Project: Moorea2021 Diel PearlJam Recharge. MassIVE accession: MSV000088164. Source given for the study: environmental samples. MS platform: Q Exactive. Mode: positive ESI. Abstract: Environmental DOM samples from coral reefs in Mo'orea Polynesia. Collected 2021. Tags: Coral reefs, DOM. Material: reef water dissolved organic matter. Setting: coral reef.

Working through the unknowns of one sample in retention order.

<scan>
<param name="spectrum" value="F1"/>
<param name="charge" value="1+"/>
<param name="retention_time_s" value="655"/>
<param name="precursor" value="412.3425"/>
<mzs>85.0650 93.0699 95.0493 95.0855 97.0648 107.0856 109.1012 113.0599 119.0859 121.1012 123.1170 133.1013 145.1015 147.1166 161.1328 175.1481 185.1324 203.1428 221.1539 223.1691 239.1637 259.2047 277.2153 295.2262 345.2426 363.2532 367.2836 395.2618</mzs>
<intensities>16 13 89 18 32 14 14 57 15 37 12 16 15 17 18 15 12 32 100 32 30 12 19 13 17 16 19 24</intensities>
<annotation>"C5H9O+" "C7H9+" "C6H7O+" "C7H11+" "C6H9O+" "C8H11+" "C8H13+" "C6H9O2+" "C9H11+" "C9H13+" "C9H15+" "C10H13+" "C11H13+" "C11H15+" "C12H17+" "C13H19+" "C14H17+" "C14H19O+" "C14H21O2+" "C14H23O2+" "C14H23O3+" "" "" "C18H31O3+" "" "" "C22H39O4+ (C2H7N lost)" ""</annotation>
</scan>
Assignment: Ion C24H46NO4+, likely [M+NH4]+ of C24H42O4; structure open.

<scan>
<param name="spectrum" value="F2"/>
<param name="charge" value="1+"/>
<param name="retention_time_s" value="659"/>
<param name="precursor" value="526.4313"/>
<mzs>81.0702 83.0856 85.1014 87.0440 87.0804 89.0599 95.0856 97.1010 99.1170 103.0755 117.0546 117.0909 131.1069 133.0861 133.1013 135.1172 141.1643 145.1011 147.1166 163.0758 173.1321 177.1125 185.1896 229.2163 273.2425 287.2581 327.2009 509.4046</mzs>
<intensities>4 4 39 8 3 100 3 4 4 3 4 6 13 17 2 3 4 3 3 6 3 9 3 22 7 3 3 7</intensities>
<annotation>"C6H9+" "C6H11+" "C6H13+" "C4H7O2+" "" "" "" "" "C7H15+" "" "C5H9O3+" "C6H13O2+" "C7H15O2+" "" "" "" "C10H21+" "" "" "C10H11O2+" "" "" "" "C14H29O2+" "C16H33O3+" "" "" "C27H57O8+ (NH3 lost)"</annotation>
</scan>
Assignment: Ion C27H60NO8+, likely [M+NH4]+ of C27H56O8; structure open. Class: Organooxygen compounds. A better scan would help confirm this.
Ranked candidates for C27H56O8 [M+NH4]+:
- CCCCCCCCCCOCCOCCOCCOCCOCCOCCOCCOC(C)C, p=0.11
- something else, p=0.89

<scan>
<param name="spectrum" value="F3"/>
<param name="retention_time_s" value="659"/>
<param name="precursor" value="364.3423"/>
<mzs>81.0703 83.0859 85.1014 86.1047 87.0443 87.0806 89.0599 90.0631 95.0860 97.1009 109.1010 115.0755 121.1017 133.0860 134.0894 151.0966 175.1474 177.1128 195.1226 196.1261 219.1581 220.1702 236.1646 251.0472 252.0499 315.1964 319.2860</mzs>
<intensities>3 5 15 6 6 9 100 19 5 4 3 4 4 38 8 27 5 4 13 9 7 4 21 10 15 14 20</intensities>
<annotation>"" "C6H11+" "C6H13+" "" "C4H7O2+" "C5H11O+" "" "" "C7H11+" "C7H13+" "" "" "" "" "" "C6H15O4+" "C13H19+" "" "" "" "" "" "" "" "" "" "C18H39O4+ (C2H7N lost)"</annotation>
</scan>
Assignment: [M+NH4]+ of C20H42O4; a weak lead is 2-[2-(2-tetradecoxyethoxy)ethoxy]ethanol, CCCCCCCCCCCCCCOCCOCCOCCO or something close to it. Class: Organooxygen compounds.
Ranked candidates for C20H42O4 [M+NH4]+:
- 2-[2-(2-tetradecoxyethoxy)ethoxy]ethanol, CCCCCCCCCCCCCCOCCOCCOCCO, p=0.50
- something else, p=0.50

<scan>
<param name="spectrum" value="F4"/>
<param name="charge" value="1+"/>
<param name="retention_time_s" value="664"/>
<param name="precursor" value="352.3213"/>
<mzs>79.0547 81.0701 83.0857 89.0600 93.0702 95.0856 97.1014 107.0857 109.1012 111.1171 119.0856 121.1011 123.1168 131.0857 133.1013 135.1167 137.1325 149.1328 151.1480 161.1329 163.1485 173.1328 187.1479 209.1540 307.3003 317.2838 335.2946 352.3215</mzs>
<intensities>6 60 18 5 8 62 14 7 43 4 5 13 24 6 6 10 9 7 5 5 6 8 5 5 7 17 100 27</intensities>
<annotation>"C6H7+" "C6H9+" "C6H11+" "" "C7H9+" "C7H11+" "C7H13+" "C8H11+" "C8H13+" "C8H15+" "C9H11+" "C9H13+" "C9H15+" "C10H11+" "C10H13+" "C10H15+" "C10H17+" "C11H17+" "C11H19+" "C12H17+" "C12H19+" "C13H17+" "C14H19+" "C13H21O2+" "C21H39O+ (CH3NO lost)" "C22H37O+ (H2O + NH3 lost)" "C22H39O2+ (NH3 lost)" "precursor"</annotation>
</scan>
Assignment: Tentatively the lipid FA 22:3 (C22H38O2, [M+NH4]+).

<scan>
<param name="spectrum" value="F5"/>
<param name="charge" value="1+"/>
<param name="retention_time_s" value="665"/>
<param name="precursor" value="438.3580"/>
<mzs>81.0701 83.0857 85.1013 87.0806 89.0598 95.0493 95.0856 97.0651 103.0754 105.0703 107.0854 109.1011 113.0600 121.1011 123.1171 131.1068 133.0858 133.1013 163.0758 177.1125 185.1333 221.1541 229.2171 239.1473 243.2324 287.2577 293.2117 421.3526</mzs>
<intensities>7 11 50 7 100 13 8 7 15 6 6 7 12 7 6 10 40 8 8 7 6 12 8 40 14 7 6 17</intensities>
<annotation>"C6H9+" "C6H11+" "C6H13+" "C5H11O+" "" "C6H7O+" "C7H11+" "C6H9O+" "C5H11O2+" "C8H9+" "C8H11+" "C8H13+" "C6H9O2+" "C9H13+" "C9H15+" "C7H15O2+" "" "C10H13+" "C10H11O2+" "" "C14H17+" "C14H21O2+" "C14H29O2+" "" "C15H31O2+" "C17H35O3+" "C18H29O3+" ""</annotation>
</scan>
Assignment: Ion formula probably C26H48NO4+.

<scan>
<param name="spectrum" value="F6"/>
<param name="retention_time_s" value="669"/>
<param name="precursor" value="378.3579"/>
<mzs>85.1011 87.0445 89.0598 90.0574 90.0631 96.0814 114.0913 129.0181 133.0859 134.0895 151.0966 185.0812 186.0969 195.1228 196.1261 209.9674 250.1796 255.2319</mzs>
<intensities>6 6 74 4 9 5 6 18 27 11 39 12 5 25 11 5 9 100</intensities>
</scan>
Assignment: Ion C21H48NO4+, likely [M+NH4]+ of C21H44O4; structure open.

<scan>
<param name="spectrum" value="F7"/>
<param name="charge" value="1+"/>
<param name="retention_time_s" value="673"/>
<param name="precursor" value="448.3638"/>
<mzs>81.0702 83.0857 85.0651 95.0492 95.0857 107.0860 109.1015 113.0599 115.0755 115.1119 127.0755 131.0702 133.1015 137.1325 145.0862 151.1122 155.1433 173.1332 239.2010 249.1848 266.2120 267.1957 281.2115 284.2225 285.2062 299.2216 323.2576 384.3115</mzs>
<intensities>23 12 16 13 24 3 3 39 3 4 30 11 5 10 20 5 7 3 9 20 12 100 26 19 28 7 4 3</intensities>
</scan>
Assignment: By mass alone: 155.1433 C10H19O+, 151.1122 C10H15O+, 145.0862 C7H13O3+, 137.1325 C10H17+, 131.0702 C6H11O3+, 127.0755 C7H11O2+, 113.0599 C6H9O2+, 95.0857 C7H11+, 95.0492 C6H7O+, 85.0651 C5H9O+, 83.0857 C6H11+, 81.0702 C6H9+. Tentative formulas, best first: C24H50NO6+ (59% of fragment height).

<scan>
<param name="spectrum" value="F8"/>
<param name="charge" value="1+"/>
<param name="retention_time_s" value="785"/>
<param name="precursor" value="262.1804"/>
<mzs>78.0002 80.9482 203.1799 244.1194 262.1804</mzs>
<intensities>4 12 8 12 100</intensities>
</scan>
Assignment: Ion formula probably C16H24NO2+.
